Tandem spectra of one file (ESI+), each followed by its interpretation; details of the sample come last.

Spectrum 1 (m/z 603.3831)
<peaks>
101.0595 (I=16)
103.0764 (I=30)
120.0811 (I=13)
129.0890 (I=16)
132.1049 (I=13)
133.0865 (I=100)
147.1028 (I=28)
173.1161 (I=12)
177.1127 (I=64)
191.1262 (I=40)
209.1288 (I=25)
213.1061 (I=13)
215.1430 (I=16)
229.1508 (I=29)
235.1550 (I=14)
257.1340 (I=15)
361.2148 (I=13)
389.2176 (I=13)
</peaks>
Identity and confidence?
By mass alone: 120.0811 C8H10N+, 101.0595 C5H9O2+. No confident formula. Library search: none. Eluted at 7.3 min.

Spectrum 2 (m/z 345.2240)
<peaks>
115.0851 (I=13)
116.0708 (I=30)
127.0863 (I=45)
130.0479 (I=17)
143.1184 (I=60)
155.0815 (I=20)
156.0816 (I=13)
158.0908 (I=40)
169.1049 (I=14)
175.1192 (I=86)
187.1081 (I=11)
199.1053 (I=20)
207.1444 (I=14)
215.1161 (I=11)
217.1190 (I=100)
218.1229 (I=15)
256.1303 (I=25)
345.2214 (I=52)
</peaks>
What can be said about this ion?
By mass alone: 143.1184 C7H15N2O+, 127.0863 C6H11N2O+, 116.0708 C5H10NO2+. No confident formula. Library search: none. Eluted at 1.2 min.

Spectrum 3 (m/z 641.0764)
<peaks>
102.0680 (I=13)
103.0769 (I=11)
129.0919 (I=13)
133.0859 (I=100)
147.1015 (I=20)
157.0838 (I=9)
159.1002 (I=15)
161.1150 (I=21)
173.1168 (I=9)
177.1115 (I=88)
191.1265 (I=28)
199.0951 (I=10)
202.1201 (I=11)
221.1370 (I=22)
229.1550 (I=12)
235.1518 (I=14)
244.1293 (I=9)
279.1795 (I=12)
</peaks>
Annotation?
By mass alone: 173.1168 C9H17O3+, 147.1015 C7H15O3+, 133.0859 C6H13O3+. Commonly read as 133.0859 (polyethylene glycol unit), though other structures fit. No confident formula. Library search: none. Eluted at 6.8 min.

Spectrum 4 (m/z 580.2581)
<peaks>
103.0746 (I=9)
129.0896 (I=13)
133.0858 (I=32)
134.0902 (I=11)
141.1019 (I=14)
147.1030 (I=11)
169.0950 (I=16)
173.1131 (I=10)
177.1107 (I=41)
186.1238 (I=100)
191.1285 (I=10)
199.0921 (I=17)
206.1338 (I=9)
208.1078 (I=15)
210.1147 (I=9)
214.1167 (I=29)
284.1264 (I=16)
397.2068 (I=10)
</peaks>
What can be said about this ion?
By mass alone: 141.1019 C7H13N2O+, 133.0858 C6H13O3+. Commonly read as 133.0858 (polyethylene glycol unit), though other structures fit. No confident formula. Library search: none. Eluted at 6.7 min.

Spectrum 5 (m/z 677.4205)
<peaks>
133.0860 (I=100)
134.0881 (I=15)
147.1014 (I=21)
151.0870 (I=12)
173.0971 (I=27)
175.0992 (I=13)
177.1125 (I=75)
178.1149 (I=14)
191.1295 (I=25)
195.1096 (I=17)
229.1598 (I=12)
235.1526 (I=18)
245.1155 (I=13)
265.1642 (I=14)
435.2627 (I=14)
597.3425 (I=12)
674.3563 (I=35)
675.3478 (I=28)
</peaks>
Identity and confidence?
By mass alone: 151.0870 C8H11N2O+, 147.1014 C7H15O3+, 133.0860 C6H13O3+. Commonly read as 133.0860 (polyethylene glycol unit), though other structures fit. No confident formula. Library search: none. Eluted at 6.8 min.

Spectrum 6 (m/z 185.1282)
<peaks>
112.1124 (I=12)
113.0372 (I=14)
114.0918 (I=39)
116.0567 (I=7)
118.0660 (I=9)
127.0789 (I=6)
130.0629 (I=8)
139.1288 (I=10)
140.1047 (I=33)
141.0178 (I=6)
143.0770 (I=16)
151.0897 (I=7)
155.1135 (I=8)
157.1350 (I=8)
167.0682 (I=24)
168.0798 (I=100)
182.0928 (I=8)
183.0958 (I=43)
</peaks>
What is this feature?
The ion is C9H17N2O2+. This scan alone may not settle the call. Some main peaks are unassigned, so the spectrum may be mixed. Eluted at 4.6 min.

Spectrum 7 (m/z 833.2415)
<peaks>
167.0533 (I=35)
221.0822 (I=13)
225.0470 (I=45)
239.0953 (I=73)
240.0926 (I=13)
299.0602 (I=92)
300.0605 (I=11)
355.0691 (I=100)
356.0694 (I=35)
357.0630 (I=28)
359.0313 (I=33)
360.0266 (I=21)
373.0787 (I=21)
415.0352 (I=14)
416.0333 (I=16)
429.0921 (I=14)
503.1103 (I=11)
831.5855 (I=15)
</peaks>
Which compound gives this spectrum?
Reads as siloxane background ion. (p = 0.95). Eluted at 11.2 min.

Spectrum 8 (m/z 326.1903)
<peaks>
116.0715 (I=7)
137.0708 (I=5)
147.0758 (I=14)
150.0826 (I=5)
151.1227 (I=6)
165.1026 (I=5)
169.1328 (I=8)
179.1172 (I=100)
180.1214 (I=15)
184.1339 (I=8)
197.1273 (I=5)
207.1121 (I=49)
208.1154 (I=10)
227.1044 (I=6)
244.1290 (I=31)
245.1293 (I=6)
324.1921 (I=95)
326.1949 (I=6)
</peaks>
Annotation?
By mass alone: 165.1026 C9H13N2O+, 151.1227 C9H15N2+, 137.0708 C7H9N2O+. No confident formula. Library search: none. Eluted at 6.9 min.

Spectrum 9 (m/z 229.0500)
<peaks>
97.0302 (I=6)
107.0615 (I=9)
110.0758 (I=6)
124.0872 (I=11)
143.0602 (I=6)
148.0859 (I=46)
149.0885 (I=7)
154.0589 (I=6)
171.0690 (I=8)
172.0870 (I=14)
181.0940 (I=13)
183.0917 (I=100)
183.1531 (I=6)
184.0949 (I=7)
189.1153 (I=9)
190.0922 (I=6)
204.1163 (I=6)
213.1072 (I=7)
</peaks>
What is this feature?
By mass alone: 124.0872 C6H10N3+. No confident formula. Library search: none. Eluted at 10.5 min.

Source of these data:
Organism or sample type: Staphylococcus aureus
Acquired on: maXis
Study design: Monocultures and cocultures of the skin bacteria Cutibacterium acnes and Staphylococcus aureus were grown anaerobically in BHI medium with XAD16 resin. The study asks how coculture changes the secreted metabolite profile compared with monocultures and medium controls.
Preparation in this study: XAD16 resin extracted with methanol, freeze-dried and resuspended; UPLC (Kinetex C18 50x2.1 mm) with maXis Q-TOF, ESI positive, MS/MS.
Setting: anaerobic
Method: C18 reversed phase, maXis Q-TOF, ESI positive
Strain: JE2
Extract: methanol-water (4:1)
Material: culture XAD16 extract
Medium: BHI with XAD16
Treatment: monoculture
Study: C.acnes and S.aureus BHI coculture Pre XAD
